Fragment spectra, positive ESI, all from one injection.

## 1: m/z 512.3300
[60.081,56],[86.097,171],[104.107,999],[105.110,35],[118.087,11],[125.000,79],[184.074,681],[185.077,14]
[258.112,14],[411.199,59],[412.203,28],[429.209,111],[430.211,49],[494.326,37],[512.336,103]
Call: By mass alone: 104.107 C5H14NO+, 86.097 C5H12N+, 60.081 C3H10N+. Eluted at 5.7 min.

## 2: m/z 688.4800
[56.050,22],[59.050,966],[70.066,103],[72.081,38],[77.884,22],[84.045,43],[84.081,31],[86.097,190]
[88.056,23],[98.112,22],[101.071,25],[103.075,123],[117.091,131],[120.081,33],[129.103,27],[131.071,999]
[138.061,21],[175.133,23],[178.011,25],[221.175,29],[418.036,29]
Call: Formula candidates: C40H66NO8+ (84% of fragment height). The first would be C40H65NO8 as [M+H]+. If C40H66NO8+: peaks explained: 131.071 C6H11O3+, 117.091 C6H13O2+, 103.075 C5H11O2+, 86.097 C5H12N+, 84.045 C4H6NO+, 70.066 C4H8N+, 59.050 C3H7O+. Eluted at 5.5 min.

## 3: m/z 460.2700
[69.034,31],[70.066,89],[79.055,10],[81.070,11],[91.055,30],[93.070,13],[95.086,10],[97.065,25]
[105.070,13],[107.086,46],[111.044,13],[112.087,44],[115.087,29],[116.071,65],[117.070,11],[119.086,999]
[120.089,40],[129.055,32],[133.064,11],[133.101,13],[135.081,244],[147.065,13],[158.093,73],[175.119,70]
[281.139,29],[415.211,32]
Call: Ion formula probably C27H34N5O2+. This scan alone may not settle the call. Estimated probability 0.69. Eluted at 5.6 min.
Assigned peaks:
70.066 C4H8N+
107.086 C8H11+
112.087 C5H10N3+
116.071 C5H10NO2+
119.086 C9H11+
135.081 C9H11O+
158.093 C6H12N3O2+
175.119 C6H15N4O2+

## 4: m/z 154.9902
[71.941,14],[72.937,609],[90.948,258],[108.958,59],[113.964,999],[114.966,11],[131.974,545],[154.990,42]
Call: Reads as inorganic or metal-containing ion. Estimated probability 0.80. Eluted at 5.7 min.

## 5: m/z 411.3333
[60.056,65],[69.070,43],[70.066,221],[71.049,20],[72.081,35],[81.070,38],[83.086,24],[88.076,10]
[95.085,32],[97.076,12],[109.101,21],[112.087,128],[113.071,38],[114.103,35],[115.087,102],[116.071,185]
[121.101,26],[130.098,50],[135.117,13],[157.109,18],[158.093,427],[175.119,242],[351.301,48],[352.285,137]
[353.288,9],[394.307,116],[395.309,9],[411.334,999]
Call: A weak lead: FA 16:1 amide of arginine, C22H42N4O3, [M+H]+. Estimated probability 0.79. Eluted at 5.6 min.
Assigned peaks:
69.070 C5H9+
70.066 C4H8N+
71.049 C4H7O+
72.081 C4H10N+
81.070 C6H9+
83.086 C6H11+
95.085 C7H11+
109.101 C8H13+
112.087 C5H10N3+
113.071 C5H9N2O+
114.103 C5H12N3+
115.087 C5H11N2O+
116.071 C5H10NO2+
121.101 C9H13+
130.098 C5H12N3O+
157.109 C6H13N4O+
158.093 C6H12N3O2+
175.119 C6H15N4O2+
351.301 C21H39N2O2+ loss of CH4N2O
352.285 C21H38NO3+ loss of CH5N3
394.307 C22H40N3O3+ loss of NH3
411.334 precursor

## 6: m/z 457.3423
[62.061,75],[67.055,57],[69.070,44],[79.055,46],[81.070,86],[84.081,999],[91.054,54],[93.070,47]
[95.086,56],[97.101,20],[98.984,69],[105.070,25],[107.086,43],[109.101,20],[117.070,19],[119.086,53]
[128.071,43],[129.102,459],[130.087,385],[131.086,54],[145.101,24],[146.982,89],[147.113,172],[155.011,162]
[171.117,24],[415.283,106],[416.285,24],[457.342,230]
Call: A weak lead: FA 22:6 amide of lysine, C28H44N2O3, [M+H]+. Estimated probability 0.52. Eluted at 5.8 min.
Assigned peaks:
62.061 C2H8NO+
67.055 C5H7+
69.070 C5H9+
79.055 C6H7+
81.070 C6H9+
84.081 C5H10N+
91.054 C7H7+
93.070 C7H9+
95.086 C7H11+
107.086 C8H11+
119.086 C9H11+
128.071 C6H10NO2+
130.087 C6H12NO2+
131.086 C10H11+
147.113 C6H15N2O2+
457.342 precursor

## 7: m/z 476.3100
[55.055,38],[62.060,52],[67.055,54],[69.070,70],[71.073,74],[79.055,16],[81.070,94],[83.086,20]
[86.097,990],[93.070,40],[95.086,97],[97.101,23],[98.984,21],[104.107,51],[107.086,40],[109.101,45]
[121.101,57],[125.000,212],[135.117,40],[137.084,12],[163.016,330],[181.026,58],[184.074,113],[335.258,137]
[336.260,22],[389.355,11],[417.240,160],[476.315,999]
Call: A weak lead: LPC O-14:0, C22H48NO6P, [M+Na]+. This scan alone may not settle the call. Estimated probability 0.60. Eluted at 5.8 min.
Assigned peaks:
62.060 C2H8NO+
67.055 C5H7+
69.070 C5H9+
81.070 C6H9+
86.097 C5H12N+
93.070 C7H9+
95.086 C7H11+
104.107 C5H14NO+
107.086 C8H11+
109.101 C8H13+
121.101 C9H13+
135.117 C10H15+
335.258 C21H35O3+
417.240 C19H39NaO6P+ loss of C3H9N
476.315 precursor

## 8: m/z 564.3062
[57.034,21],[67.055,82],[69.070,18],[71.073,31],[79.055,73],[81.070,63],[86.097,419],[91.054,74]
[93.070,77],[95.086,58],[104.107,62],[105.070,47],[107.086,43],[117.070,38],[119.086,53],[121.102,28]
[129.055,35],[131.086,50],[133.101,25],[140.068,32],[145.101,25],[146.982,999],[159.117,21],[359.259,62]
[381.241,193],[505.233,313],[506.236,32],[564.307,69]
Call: Likely the lipid LPC 20:5 (C28H48NO7P, [M+Na]+). Estimated probability 0.81. Eluted at 5.7 min.
Assigned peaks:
67.055 C5H7+
79.055 C6H7+
81.070 C6H9+
86.097 C5H12N+
91.054 C7H7+
93.070 C7H9+
95.086 C7H11+
104.107 C5H14NO+
105.070 C8H9+
107.086 C8H11+
119.086 C9H11+
131.086 C10H11+
146.982 C2H5NaO4P+
359.259 C23H35O3+
505.233 C25H39NaO7P+ loss of C3H9N
564.307 precursor

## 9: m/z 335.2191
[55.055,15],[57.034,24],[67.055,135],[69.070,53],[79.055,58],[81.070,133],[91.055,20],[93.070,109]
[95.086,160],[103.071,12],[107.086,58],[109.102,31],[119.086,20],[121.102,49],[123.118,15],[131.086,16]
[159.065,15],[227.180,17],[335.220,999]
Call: C18H32NaO4+; most likely C18H32O4 as [M+Na]+. No structure assigned. Estimated probability 0.75. Eluted at 5.6 min.
Assigned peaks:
55.055 C4H7+
57.034 C3H5O+
67.055 C5H7+
69.070 C5H9+
79.055 C6H7+
81.070 C6H9+
91.055 C7H7+
93.070 C7H9+
95.086 C7H11+
107.086 C8H11+
109.102 C8H13+
119.086 C9H11+
121.102 C9H13+
131.086 C10H11+
159.065 C7H11O4+
227.180 C17H23+
335.220 precursor

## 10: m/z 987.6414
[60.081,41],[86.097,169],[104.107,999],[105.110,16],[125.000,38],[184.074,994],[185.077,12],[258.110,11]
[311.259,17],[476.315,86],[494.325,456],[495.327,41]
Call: Ion formula probably C48H97N2O14P2+. Estimated probability 0.88. Eluted at 5.8 min.
Assigned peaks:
60.081 C3H10N+
86.097 C5H12N+
104.107 C5H14NO+
184.074 C5H15NO4P+
494.325 C24H49NO7P+

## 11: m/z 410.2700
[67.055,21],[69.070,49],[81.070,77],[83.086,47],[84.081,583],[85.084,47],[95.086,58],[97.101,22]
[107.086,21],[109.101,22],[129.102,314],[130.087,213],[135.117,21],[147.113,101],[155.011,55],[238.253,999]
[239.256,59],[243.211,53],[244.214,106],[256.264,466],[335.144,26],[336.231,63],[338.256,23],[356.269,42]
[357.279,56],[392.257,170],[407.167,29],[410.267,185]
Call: Formula candidates: C26H36NO3+ (56% of fragment height). If C26H36NO3+: peaks explained: 243.211 C18H27+, 130.087 C6H12NO2+, 95.086 C7H11+, 84.081 C5H10N+, 83.086 C6H11+, 81.070 C6H9+, 69.070 C5H9+. Eluted at 5.8 min.

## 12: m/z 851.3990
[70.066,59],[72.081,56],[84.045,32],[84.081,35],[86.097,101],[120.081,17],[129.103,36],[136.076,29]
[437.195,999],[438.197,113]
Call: By mass alone: 86.097 C5H12N+, 72.081 C4H10N+, 70.066 C4H8N+. Eluted at 5.5 min.

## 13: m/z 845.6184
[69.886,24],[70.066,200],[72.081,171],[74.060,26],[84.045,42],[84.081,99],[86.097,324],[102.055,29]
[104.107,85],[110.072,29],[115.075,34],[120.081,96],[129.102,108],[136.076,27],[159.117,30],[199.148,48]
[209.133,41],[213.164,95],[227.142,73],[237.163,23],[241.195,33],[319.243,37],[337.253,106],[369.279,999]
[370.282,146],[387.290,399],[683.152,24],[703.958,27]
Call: By mass alone: 120.081 C8H10N+, 104.107 C5H14NO+, 86.097 C5H12N+, 84.081 C5H10N+, 72.081 C4H10N+, 70.066 C4H8N+. Eluted at 5.7 min.

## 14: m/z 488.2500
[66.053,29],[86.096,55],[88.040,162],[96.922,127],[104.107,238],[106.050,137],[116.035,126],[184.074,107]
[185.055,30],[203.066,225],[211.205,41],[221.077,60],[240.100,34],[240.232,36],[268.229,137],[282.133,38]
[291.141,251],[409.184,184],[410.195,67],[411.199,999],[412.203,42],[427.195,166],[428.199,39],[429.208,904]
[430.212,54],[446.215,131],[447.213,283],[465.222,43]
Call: By mass alone: 116.035 C4H6NO3+, 106.050 C3H8NO3+, 104.107 C5H14NO+, 88.040 C3H6NO2+, 86.096 C5H12N+. Eluted at 5.7 min.

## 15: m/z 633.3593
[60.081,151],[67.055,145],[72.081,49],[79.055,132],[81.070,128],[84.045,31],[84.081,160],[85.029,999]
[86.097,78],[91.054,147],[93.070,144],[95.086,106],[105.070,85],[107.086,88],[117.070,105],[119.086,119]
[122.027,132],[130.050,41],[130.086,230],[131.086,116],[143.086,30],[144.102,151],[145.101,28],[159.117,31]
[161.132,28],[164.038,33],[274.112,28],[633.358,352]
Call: Ion formula probably C31H49N6O8+. This spectrum alone may not be enough to confirm it. Estimated probability 0.51. Eluted at 5.6 min.
Assigned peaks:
60.081 C3H10N+
67.055 C5H7+
72.081 C4H10N+
79.055 C6H7+
81.070 C6H9+
84.081 C5H10N+
85.029 C4H5O2+
86.097 C5H12N+
91.054 C7H7+
93.070 C7H9+
95.086 C7H11+
105.070 C8H9+
107.086 C8H11+
117.070 C9H9+
119.086 C9H11+
130.050 C5H8NO3+
130.086 C6H12NO2+
131.086 C10H11+
144.102 C7H14NO2+
633.358 precursor

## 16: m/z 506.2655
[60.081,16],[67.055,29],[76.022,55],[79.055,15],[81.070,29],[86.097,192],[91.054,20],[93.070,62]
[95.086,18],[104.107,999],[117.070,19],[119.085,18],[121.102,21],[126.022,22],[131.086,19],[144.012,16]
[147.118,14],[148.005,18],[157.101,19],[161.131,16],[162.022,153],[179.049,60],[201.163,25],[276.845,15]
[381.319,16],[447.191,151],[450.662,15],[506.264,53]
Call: A weak lead: LPC 14:0, C22H46NO7P, [M+K]+. This scan alone may not settle the call. Estimated probability 0.58. Eluted at 5.6 min.
Assigned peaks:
86.097 C5H12N+
93.070 C7H9+
104.107 C5H14NO+
447.191 C19H37KO7P+ loss of C3H9N
506.264 precursor

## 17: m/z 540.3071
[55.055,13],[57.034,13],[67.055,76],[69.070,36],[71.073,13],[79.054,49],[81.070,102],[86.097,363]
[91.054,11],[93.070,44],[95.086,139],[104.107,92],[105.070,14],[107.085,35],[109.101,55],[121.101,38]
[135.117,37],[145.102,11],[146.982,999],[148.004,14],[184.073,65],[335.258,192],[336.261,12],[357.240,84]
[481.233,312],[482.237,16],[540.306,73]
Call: A weak lead: LPC 18:3, C26H48NO7P, [M+Na]+. Estimated probability 0.64. Eluted at 5.6 min.
Assigned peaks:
67.055 C5H7+
79.054 C6H7+
81.070 C6H9+
86.097 C5H12N+
93.070 C7H9+
95.086 C7H11+
104.107 C5H14NO+
109.101 C8H13+
146.982 C2H5NaO4P+
335.258 C21H35O3+
481.233 C23H39NaO7P+ loss of C3H9N
540.306 precursor

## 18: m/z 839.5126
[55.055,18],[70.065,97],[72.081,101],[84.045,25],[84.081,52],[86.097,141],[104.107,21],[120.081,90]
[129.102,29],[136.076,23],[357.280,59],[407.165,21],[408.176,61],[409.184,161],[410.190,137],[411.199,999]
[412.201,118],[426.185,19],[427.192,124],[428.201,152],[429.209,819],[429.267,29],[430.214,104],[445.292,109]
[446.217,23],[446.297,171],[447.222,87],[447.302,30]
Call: By mass alone: 120.081 C8H10N+, 86.097 C5H12N+, 84.081 C5H10N+, 72.081 C4H10N+, 70.065 C4H8N+. Eluted at 5.7 min.

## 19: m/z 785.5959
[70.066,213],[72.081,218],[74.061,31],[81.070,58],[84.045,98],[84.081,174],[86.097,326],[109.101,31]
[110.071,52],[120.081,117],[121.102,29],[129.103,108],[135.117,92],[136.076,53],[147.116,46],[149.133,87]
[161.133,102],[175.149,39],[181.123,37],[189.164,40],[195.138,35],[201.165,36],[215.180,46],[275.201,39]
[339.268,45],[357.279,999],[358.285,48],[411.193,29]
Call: By mass alone: 161.133 C12H17+, 149.133 C11H17+, 136.076 C8H10NO+, 135.117 C10H15+, 120.081 C8H10N+, 110.071 C5H8N3+, 86.097 C5H12N+, 84.081 C5H10N+, 84.045 C4H6NO+, 81.070 C6H9+, 72.081 C4H10N+, 70.066 C4H8N+. Eluted at 5.7 min.

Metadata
Sample origin: Mus musculus
Mass spectrometer: Q Exactive
Run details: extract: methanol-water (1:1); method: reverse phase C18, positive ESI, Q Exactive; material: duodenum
Study: ABX 3D Mouse Plates 1-16
Accession: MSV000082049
